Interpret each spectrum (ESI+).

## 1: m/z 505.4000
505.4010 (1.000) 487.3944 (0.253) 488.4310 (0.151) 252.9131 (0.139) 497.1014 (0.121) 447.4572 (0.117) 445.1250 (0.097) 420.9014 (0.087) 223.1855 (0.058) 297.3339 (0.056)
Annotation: Best ion formula, uncertain: C30H53N2O4+. This scan alone may not settle the call. Retention 1589 s.

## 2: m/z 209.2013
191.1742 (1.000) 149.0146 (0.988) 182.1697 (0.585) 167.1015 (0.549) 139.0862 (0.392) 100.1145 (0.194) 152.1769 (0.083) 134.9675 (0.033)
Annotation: Composition C13H25N2+; not identified further. This scan alone may not settle the call. Much of the strong signal is not assigned to this ion. Retention 1615 s.

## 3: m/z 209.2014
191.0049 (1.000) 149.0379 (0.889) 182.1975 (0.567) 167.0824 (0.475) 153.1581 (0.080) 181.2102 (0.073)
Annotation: Composition C13H25N2+; not identified further. This scan alone may not settle the call. Much of the strong signal is not assigned to this ion. Retention 1606 s.

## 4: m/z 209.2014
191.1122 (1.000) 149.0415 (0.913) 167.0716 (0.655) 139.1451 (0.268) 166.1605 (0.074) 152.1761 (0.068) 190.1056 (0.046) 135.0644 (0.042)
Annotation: Composition C13H25N2+; not identified further. This scan alone may not settle the call. Much of the strong signal is not assigned to this ion. Retention 1568 s.

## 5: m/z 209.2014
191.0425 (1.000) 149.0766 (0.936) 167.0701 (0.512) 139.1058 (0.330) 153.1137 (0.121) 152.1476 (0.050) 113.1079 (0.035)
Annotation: Composition C13H25N2+; not identified further. This scan alone may not settle the call. Much of the strong signal is not assigned to this ion. Retention 1586 s.

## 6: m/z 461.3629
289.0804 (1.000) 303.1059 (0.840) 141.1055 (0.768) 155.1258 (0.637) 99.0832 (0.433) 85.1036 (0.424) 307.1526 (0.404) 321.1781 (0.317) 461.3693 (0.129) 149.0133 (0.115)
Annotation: Best ion formula, uncertain: C29H49O4+. Another ion of the same compound would help confirm this. Much of the strong signal is not assigned to this ion. Retention 1593 s.

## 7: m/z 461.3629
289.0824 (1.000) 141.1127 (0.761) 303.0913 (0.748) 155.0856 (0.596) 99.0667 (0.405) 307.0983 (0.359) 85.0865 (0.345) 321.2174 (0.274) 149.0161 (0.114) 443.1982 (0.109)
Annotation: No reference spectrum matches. Formula: undetermined. Fragments with one fitting formula: 155.0856 C12H11+, 99.0667 C3H7N4+. Retention 1603 s.

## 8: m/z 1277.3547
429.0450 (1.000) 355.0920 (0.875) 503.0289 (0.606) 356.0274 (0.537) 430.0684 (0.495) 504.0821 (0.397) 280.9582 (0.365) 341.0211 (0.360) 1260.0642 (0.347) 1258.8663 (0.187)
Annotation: Reads as siloxane background ion. This scan alone may not settle the call. Confidence 0.93. Retention 1567 s.

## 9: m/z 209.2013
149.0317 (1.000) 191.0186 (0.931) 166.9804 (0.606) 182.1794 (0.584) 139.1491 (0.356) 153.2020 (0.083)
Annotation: Composition C13H25N2+; not identified further. This scan alone may not settle the call. Much of the strong signal is not assigned to this ion. Retention 1596 s.

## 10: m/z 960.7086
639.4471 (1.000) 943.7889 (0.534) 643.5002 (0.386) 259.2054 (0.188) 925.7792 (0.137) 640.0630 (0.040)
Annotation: Best ion formula, uncertain: C63H94NO6+. This scan alone may not settle the call. Confidence 0.71. Retention 1562 s.
Peak formulas, by exact mass: m/z 259.2054 C18H27O+

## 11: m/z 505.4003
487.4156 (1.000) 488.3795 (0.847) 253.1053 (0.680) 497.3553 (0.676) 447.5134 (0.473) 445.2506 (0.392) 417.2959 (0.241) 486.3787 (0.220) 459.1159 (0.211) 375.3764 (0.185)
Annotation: Best ion formula, uncertain: C30H53N2O4+. This scan alone may not settle the call. Retention 1579 s.

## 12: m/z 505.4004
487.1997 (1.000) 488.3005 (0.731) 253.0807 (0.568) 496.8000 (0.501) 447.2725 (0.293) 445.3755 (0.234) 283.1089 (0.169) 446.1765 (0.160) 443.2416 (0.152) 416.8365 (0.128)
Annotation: Best ion formula, uncertain: C30H53N2O4+. This scan alone may not settle the call. Much of the strong signal is not assigned to this ion. Retention 1599 s.

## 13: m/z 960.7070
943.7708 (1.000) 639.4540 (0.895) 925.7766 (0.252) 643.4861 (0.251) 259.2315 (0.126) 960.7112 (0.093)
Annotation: Best ion formula, uncertain: C63H94NO6+. This scan alone may not settle the call. Retention 1571 s.

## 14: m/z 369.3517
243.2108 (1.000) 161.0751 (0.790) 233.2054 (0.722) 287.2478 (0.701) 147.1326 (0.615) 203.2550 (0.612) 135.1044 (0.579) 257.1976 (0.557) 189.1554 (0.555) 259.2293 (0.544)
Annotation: Best ion formula, uncertain: C27H45+. Much of the strong signal is not assigned to this ion. Retention 1610 s.

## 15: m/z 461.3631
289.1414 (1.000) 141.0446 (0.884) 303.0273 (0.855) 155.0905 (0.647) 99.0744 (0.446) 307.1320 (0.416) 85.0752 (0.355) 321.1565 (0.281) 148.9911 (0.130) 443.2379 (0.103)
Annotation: Composition C29H49O4+; not identified further. This scan alone may not settle the call. Much of the strong signal is not assigned to this ion. Retention 1573 s.

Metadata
Sample origin: Homo sapiens
Acquired on: LTQ Velos ETD
This injection: method: lipidomics LC-MS/MS positive mode; material: cerebrospinal fluid; clinical group: reference population (no known metabolic disease)
Data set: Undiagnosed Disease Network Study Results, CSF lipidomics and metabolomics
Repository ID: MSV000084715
